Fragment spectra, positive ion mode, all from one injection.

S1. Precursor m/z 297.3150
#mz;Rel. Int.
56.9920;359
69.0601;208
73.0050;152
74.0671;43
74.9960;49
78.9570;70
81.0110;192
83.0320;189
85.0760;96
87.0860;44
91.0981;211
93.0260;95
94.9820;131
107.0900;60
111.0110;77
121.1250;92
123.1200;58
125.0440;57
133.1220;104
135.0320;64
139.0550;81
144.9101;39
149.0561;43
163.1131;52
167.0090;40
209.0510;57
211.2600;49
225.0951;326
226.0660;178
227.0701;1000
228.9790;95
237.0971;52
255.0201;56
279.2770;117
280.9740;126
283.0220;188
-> Unknown. Retention time: 36.2 min.

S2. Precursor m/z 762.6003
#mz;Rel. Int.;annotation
86.1231;58;
184.0641;1000;
185.0260;386;
186.0750;179;C8H12NO4+
187.1140;20;
286.3210;169;
490.3571;21;
746.1631;62;
-> Likely the lipid PC 34:0 (C42H84NO8P, [M+H]+). Estimated probability 0.79. Retention time: 36.3 min.

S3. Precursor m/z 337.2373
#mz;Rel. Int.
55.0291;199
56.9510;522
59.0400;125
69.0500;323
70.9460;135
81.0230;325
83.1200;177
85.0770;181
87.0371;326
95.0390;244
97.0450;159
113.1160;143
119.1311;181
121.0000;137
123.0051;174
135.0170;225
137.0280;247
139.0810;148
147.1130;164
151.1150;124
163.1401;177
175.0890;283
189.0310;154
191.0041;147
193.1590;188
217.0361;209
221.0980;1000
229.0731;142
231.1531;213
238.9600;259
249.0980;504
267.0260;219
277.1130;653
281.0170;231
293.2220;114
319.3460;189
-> Ion formula probably C20H33O4+. Much of the strong signal is not assigned to this ion. Retention time: 36.2 min.

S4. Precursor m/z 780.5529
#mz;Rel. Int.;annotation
70.9920;29;
147.0051;278;
147.9511;32;
184.0220;1000;C5H7NNaO5+
185.1080;131;
264.2970;24;
575.4100;22;
576.5861;159;
597.4171;46;
597.7750;27;
598.5181;740;C39H68NO3+
599.0670;35;
721.5831;49;
722.5270;398;
-> Likely the lipid PC 34:2 (C42H80NO8P, [M+Na]+). This ion alone may not settle the call. Estimated probability 0.82. Retention time: 36.3 min.

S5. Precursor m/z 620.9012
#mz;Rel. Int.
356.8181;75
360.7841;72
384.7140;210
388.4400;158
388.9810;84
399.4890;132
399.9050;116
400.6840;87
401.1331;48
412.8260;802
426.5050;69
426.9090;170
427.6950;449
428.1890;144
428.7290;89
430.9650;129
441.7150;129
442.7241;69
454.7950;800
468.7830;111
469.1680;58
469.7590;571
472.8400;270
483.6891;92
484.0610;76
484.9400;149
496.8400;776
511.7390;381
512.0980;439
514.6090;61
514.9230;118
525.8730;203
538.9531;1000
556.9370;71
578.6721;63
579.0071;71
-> Reads as inorganic or metal-containing ion. Estimated probability 0.65. Retention time: 36.2 min.

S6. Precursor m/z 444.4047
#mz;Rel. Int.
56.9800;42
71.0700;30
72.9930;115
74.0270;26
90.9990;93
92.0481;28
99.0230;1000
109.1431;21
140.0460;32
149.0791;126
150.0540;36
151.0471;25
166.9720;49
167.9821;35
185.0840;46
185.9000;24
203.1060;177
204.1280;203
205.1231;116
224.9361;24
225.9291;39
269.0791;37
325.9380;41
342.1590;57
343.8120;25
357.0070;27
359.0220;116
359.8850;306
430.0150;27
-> Ion formula probably C26H54NO4+. Retention time: 36.3 min.

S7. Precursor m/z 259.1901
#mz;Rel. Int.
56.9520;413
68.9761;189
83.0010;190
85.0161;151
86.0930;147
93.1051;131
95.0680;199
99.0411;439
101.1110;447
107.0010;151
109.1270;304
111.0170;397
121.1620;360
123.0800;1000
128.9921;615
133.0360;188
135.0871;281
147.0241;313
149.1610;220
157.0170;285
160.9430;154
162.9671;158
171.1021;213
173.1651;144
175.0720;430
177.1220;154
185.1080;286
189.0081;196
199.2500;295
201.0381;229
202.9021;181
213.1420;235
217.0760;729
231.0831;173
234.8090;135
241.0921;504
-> Ion formula probably C14H27O4+. Much of the strong signal is not assigned to this ion. Retention time: 36.3 min.

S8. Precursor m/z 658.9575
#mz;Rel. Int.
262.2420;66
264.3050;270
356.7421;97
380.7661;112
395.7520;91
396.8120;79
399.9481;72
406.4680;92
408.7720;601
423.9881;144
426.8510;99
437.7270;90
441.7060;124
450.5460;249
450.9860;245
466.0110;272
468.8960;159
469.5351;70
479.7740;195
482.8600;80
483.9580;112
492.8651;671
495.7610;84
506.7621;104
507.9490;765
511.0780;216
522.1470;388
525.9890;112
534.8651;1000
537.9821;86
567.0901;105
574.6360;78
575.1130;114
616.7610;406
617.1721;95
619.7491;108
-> Reads as inorganic or metal-containing ion. Estimated probability 0.65. Retention time: 36.3 min.

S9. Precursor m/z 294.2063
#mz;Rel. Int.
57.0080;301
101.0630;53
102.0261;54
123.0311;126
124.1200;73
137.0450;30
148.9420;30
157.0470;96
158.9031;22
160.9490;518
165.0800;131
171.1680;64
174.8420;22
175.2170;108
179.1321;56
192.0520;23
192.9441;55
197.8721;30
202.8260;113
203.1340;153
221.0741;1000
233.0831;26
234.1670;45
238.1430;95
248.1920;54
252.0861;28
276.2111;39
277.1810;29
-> Ion formula probably C17H28NO3+. Much of the strong signal is not assigned to this ion. Retention time: 36.2 min.

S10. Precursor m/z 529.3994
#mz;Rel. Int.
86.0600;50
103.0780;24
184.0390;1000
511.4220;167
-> Candidate ion formulas, none certain: C32H53N2O4+ (score 0.24, explains 55%). Retention time: 36.3 min.

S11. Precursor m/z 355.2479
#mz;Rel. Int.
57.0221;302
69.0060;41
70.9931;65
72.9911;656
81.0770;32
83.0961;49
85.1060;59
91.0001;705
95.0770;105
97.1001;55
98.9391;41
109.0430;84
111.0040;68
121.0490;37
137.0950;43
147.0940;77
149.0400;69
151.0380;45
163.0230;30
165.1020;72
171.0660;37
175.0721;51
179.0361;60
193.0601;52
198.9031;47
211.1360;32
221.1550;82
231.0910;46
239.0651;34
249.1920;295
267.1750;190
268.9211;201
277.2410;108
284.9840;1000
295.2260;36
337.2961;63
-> Ion formula probably C20H35O5+. Much of the strong signal is not assigned to this ion. Retention time: 36.2 min.

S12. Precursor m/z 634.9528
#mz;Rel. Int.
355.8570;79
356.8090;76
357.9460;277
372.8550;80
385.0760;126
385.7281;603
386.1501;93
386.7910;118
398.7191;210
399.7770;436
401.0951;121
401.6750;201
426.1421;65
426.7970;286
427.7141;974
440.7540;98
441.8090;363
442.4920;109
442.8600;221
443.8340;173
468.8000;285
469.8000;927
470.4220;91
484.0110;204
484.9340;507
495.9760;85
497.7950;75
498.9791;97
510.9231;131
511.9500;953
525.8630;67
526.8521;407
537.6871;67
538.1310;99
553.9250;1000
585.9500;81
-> Reads as inorganic or metal-containing ion. Estimated probability 0.65. Retention time: 36.3 min.

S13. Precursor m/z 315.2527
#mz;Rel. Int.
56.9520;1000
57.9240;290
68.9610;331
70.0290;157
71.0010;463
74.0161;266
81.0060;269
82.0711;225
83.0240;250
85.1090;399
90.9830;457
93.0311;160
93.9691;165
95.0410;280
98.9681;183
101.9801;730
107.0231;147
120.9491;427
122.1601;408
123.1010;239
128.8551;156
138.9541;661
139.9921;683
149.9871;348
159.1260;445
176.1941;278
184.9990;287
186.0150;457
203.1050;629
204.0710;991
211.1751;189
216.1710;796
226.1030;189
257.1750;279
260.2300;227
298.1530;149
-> Ion formula probably C18H35O4+. Much of the strong signal is not assigned to this ion. Retention time: 36.2 min.

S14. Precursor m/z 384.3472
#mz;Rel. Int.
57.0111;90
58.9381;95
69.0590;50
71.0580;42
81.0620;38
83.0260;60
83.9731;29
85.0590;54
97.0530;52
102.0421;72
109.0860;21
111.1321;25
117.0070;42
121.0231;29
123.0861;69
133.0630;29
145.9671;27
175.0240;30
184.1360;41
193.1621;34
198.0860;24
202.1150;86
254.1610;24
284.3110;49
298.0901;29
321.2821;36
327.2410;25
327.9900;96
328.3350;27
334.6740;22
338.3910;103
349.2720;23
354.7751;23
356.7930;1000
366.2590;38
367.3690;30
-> Ion formula probably C23H46NO3+. Much of the strong signal is not assigned to this ion. Retention time: 36.2 min.

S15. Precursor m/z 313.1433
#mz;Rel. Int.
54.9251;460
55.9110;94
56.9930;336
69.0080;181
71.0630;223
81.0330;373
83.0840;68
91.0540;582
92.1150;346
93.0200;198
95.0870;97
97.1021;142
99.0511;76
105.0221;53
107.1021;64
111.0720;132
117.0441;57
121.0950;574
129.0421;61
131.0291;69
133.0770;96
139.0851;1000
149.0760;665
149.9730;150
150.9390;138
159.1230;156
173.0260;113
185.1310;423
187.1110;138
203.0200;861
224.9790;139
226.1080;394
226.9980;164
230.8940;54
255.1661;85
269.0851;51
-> No annotation. Retention time: 36.3 min.

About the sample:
Source: Homo sapiens
MS platform: Orbitrap Eclipse
Sample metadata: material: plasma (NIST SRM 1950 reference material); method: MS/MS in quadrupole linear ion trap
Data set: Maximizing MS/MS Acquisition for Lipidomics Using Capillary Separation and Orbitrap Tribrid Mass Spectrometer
